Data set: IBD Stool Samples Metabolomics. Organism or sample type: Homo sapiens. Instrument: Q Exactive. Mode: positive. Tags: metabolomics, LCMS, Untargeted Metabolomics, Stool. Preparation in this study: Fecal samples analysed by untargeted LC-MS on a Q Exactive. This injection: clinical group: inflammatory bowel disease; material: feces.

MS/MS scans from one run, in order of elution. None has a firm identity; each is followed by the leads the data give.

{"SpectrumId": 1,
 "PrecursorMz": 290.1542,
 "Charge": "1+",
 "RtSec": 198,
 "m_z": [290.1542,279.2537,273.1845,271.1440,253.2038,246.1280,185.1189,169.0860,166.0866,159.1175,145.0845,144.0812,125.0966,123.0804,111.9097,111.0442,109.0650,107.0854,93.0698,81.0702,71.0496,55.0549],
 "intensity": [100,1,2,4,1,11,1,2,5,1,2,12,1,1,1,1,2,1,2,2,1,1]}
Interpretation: Low-mass fragments fit 144.0812 C10H10N+, 125.0966 C8H13O+, 123.0804 C8H11O+, 111.0442 C6H7O2+, 109.0650 C7H9O+, 107.0854 C8H11+, 93.0698 C7H9+, 81.0702 C6H9+, 71.0496 C4H7O+.

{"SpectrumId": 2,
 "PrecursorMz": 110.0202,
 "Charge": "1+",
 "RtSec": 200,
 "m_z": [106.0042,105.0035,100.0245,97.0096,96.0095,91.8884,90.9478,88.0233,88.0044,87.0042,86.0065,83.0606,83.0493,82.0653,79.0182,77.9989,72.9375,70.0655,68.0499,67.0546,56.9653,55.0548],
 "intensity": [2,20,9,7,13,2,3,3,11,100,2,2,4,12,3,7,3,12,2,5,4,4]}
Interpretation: Probably not a sample metabolite as such: magnesium adduct ion, MgC2H4N3O+. Estimated probability 0.91.

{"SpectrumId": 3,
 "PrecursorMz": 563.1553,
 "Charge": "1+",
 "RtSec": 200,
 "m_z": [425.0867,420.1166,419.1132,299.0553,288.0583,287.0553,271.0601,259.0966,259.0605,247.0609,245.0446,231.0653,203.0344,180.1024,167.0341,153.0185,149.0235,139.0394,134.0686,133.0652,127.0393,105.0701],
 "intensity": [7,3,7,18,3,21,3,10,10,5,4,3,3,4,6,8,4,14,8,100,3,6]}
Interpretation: C30H27O11+; most likely C30H26O11 as [M+H]+. No structure assigned. Likely class: Flavonoids. Estimated probability 0.88.
Fragment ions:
425.0867 = C22H17O9+
419.1132 = C24H19O7+
299.0553 = C16H11O6+
287.0553 = C15H11O6+
259.0966 = C15H15O4+
259.0605 = C14H11O5+
247.0609 = C13H11O5+
167.0341 = C8H7O4+
153.0185 = C7H5O4+
149.0235 = C8H5O3+
139.0394 = C7H7O3+
133.0652 = C9H9O+
105.0701 = C8H9+

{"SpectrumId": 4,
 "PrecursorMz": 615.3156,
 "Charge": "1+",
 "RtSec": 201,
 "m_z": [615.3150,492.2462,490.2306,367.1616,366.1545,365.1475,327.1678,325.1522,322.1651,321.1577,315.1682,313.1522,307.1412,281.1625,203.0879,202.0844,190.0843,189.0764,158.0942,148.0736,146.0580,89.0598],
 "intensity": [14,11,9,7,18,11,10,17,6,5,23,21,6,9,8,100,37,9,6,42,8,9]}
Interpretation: Tentatively Urobilinogen, CCC1=C(C)C(Cc2[nH]c(Cc3[nH]c(CC4NC(=O)C(C)=C4CC)c(C)c3CCC(=O)O)c(CCC(=O)O)c2C)NC1=O (C33H44N4O6, [M+Na]+). Likely class: Tetrapyrroles and derivatives. Estimated probability 0.63.
Ranked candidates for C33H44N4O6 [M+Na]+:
Urobilinogen, CCC1=C(C)C(Cc2[nH]c(Cc3[nH]c(CC4NC(=O)C(C)=C4CC)c(C)c3CCC(=O)O)c(CCC(=O)O)c2C)NC1=O (63%)
CCC1=C(C)C(Cc2[nH]c(Cc3[nH]c(CC4NC(=O)C(CC)=C4C)c(C)c3CCC(=O)O)c(CCC(=O)O)c2C)NC1=O (4%)
not listed (33%)
Fragment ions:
615.3150 = C33H44N4NaO6+ (precursor)
367.1616 = C16H23N4O6+
366.1545 = C16H22N4O6+•
365.1475 = C19H22N2NaO4+
322.1651 = C17H24NO5+
321.1577 = C18H22N2NaO2+
315.1682 = C16H24N2NaO3+
307.1412 = C14H19N4O4+
281.1625 = C16H22N2NaO+
202.0844 = C10H13NNaO2+
190.0843 = C9H13NNaO2+
189.0764 = C8H13O5+
158.0942 = C9H13NNa+
148.0736 = C7H11NNaO+
146.0580 = C7H9NNaO+

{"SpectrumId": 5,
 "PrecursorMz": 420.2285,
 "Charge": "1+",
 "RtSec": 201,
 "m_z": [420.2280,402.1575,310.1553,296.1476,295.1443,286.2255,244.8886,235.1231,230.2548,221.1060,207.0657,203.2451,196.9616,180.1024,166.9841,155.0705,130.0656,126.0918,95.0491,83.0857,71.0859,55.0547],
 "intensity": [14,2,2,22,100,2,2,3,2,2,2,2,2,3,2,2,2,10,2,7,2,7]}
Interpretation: Tentative composition C25H30N3O3+. Estimated probability 0.71.
Fragment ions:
420.2280 = C25H30N3O3+ (precursor)
295.1443 = C18H19N2O2+
126.0918 = C7H12NO+
83.0857 = C6H11+
55.0547 = C4H7+

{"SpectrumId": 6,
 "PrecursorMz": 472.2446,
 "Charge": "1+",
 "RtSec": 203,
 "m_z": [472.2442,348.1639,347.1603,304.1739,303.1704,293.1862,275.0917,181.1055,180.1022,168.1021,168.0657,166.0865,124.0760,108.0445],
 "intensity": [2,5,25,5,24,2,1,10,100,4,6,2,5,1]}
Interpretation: Formula candidates: C25H34N3O6+ (88% of fragment height). Top candidate: [M+H]+ of C25H33N3O6. Under C25H34N3O6+: assigned ions: 347.1603 C18H23N2O5+, 303.1704 C17H23N2O3+, 180.1022 C10H14NO2+, 168.1021 C9H14NO2+, 168.0657 C8H10NO3+, 124.0760 C7H10NO+.

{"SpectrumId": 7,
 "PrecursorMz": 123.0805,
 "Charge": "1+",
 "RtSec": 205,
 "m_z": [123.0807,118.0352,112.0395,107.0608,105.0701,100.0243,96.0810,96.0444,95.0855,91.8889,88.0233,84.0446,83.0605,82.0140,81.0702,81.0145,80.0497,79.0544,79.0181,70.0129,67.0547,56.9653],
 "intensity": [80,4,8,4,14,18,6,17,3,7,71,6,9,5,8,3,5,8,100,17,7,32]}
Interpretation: C8H11O+; most likely C8H10O as [M+H]+. No structure assigned.

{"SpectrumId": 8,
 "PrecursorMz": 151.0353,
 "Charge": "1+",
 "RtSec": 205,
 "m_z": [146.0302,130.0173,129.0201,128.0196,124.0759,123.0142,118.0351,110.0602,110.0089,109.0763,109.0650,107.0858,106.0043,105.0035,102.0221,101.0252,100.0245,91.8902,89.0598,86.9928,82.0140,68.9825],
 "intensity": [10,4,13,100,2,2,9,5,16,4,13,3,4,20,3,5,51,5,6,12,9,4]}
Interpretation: Probably not a sample metabolite as such: magnesium adduct ion, MgC5H7N2O2+. Estimated probability 0.79.

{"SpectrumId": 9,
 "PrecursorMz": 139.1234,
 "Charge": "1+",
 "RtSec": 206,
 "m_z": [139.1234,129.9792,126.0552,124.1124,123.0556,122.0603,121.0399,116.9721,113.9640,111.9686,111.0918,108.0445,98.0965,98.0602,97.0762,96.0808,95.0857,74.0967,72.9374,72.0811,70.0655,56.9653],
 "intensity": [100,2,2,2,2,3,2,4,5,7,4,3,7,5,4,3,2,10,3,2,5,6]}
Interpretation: Tentative composition C8H15N2+. This spectrum alone may not be enough to confirm it.

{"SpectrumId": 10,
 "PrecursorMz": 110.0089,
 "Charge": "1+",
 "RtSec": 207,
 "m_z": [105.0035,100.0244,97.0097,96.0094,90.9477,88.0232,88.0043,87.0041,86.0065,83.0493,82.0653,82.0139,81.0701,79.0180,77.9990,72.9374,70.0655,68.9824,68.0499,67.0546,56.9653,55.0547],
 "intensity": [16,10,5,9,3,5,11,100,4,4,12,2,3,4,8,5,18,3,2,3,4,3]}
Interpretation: Probably not a sample metabolite as such: magnesium adduct ion, MgC3H4NO2+. Estimated probability 0.94.

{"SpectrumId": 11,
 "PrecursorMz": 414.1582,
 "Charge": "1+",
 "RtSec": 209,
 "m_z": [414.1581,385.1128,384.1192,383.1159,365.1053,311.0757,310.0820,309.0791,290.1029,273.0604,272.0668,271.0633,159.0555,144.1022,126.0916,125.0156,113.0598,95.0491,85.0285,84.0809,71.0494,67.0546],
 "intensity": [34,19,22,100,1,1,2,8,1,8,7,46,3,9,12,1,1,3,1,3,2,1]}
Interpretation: Tentatively CNCCC(CCC(=O)O)n1nc(Cc2ccc(Cl)cc2)c2ccccc2c1=O or a related isomer (C22H24ClN3O3, [M+H]+). Estimated probability 0.52.
Fragment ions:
414.1581 = C22H25ClN3O3+ (precursor)
383.1159 = C21H20ClN2O3+
309.0791 = C18H14ClN2O+
271.0633 = C15H12ClN2O+
144.1022 = C7H14NO2+
126.0916 = C7H12NO+

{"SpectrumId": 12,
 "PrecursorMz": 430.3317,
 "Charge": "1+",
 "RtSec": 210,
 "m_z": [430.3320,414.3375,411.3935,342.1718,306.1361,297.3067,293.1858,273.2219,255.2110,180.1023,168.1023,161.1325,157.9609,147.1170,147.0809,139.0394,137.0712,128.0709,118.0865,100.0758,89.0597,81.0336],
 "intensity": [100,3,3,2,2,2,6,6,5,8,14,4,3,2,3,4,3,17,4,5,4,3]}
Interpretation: C27H44NO3+; most likely C27H43NO3 as [M+H]+. No structure assigned. This scan alone may not settle the call. Estimated probability 0.77.
Fragment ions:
430.3320 = C27H44NO3+ (precursor)
273.2219 = C19H29O+
255.2110 = C19H27+
180.1023 = C10H14NO2+
168.1023 = C9H14NO2+
161.1325 = C12H17+
147.1170 = C11H15+
147.0809 = C10H11O+
139.0394 = C7H7O3+
128.0709 = C6H10NO2+
118.0865 = C5H12NO2+
100.0758 = C5H10NO+
81.0336 = C5H5O+

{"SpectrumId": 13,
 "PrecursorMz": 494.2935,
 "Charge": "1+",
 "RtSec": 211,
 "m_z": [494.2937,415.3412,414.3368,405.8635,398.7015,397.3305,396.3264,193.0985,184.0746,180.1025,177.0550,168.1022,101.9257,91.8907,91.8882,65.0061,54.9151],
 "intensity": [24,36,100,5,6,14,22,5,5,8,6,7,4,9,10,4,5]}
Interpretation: C27H44NO5S+; most likely C27H43NO5S as [M+H]+. No structure assigned. Estimated probability 0.78.
Fragment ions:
494.2937 = C27H44NO5S+ (precursor)
414.3368 = C27H44NO2+
396.3264 = C27H42NO+
180.1025 = C10H14NO2+
177.0550 = C10H9O3+
168.1022 = C9H14NO2+

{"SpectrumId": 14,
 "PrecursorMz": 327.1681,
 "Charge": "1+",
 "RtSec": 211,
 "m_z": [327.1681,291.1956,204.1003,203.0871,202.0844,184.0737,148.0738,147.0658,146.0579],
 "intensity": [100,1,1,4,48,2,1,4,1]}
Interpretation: Tentative composition C17H24N2NaO3+. Estimated probability 0.69.
Fragment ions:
327.1681 = C17H24N2NaO3+ (precursor)
202.0844 = C10H13NNaO2+

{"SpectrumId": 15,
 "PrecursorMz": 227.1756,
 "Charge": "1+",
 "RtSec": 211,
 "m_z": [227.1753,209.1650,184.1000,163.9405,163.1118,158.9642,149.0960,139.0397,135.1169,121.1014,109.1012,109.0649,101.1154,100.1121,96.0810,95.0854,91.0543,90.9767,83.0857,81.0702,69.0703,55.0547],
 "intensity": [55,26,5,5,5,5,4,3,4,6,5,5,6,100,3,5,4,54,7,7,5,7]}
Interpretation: C12H23N2O2+; most likely C12H22N2O2 as [M+H]+. No structure assigned. Estimated probability 0.81.
Ranked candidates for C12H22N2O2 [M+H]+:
1,8-diazacyclotetradecane-2,7-dione, O=C1CCCCC(=O)NCCCCCCN1 (58%)
not listed (42%)
Fragment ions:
227.1753 = C12H23N2O2+ (precursor)
209.1650 = C12H21N2O+
163.1118 = C11H15O+
135.1169 = C10H15+
121.1014 = C9H13+
109.1012 = C8H13+
109.0649 = C7H9O+
100.1121 = C6H14N+
95.0854 = C7H11+
83.0857 = C6H11+
81.0702 = C6H9+
69.0703 = C5H9+
55.0547 = C4H7+

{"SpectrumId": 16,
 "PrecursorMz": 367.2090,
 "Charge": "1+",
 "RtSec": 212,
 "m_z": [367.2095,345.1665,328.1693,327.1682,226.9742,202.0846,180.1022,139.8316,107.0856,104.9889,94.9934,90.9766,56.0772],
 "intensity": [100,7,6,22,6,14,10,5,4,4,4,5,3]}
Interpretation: Tentative composition C18H32NaO6+. This scan alone may not settle the call.

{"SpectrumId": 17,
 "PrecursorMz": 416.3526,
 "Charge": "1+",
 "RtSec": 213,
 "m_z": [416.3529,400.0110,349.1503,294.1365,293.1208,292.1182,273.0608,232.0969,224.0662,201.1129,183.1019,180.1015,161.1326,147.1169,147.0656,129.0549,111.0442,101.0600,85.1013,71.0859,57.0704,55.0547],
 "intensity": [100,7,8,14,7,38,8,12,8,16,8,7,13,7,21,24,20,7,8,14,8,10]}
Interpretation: Tentative composition C27H46NO2+.

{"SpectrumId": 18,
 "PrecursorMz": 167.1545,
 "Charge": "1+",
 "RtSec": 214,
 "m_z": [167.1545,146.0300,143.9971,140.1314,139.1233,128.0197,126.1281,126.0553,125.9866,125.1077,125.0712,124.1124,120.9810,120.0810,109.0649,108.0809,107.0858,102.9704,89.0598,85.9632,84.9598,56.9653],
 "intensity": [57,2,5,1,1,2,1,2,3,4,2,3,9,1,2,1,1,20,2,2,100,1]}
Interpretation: Tentative composition C10H19N2+. This spectrum alone may not be enough to confirm it. Much of the strong signal is not assigned to this ion.

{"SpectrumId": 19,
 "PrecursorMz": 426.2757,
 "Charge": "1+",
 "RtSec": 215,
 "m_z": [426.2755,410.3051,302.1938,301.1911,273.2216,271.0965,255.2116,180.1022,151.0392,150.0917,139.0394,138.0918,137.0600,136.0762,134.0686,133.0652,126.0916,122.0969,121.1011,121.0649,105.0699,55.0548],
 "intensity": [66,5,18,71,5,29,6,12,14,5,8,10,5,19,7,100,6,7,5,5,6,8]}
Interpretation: Formula candidates: C25H36N3O3+ (91% of fragment height). Top candidate: [M+H]+ of C25H35N3O3. Under C25H36N3O3+: fragment formulas: 301.1911 C18H25N2O2+, 273.2216 C19H29O+, 255.2116 C19H27+, 180.1022 C10H14NO2+, 151.0392 C8H7O3+, 150.0917 C9H12NO+, 139.0394 C7H7O3+, 138.0918 C8H12NO+, 137.0600 C8H9O2+, 136.0762 C8H10NO+, 133.0652 C9H9O+, 126.0916 C7H12NO+, 122.0969 C8H12N+, 121.1011 C9H13+, 121.0649 C8H9O+, 105.0699 C8H9+, 55.0548 C4H7+.

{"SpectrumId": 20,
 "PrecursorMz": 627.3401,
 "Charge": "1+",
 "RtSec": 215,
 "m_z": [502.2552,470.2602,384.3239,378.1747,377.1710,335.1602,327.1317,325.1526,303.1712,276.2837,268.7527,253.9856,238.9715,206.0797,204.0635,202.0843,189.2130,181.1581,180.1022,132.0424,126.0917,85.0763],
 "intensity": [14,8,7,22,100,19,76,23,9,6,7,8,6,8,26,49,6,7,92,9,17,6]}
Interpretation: Tentative composition C33H47N4O8+. This ion alone may not settle the call. Estimated probability 0.61.
Fragment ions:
502.2552 = C26H36N3O7+
377.1710 = C19H25N2O6+
335.1602 = C17H23N2O5+
327.1317 = C15H21NO7+•
325.1526 = C16H23NO6+•
303.1712 = C17H23N2O3+
180.1022 = C10H14NO2+
126.0917 = C7H12NO+
85.0763 = C4H9N2+

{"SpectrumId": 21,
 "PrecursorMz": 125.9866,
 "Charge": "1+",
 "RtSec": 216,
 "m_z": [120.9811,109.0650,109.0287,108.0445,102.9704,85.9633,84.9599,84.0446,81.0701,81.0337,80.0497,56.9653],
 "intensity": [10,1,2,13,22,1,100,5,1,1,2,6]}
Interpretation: Probably not a sample metabolite as such: calcium adduct ion, CaC3H4NO2+. Estimated probability 0.65.

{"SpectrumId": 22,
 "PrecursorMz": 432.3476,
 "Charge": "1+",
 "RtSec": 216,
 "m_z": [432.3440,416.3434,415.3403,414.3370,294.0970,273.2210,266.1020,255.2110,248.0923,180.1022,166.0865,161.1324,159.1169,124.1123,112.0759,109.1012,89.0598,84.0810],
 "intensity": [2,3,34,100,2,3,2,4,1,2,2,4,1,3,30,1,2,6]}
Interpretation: Tentatively CC1CNC2C(C)C3C(CC4C5CCC6CC(O)CCC6(C)C5CCC43C)OC2(O)C1 or a related isomer (C27H45NO3, [M+H]+). Likely class: Steroids and steroid derivatives. Estimated probability 0.51.
Ranked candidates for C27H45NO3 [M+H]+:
CC1CNC2C(C)C3C(CC4C5CCC6CC(O)CCC6(C)C5CCC43C)OC2(O)C1 (35%)
CC1CNC2(CC1O)OC1CC3C4CCC5CC(O)CCC5(C)C4CCC3(C)C1C2C (6%)
Peimine, CC1CCC2N(C1)CC1C3CC4C(CC(O)C5CC(O)CCC54C)C3CCC1C2(C)O (3%)
not listed (56%)
Fragment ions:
432.3440 = C27H46NO3+ (precursor)
414.3370 = C27H44NO2+
112.0759 = C6H10NO+
84.0810 = C5H10N+
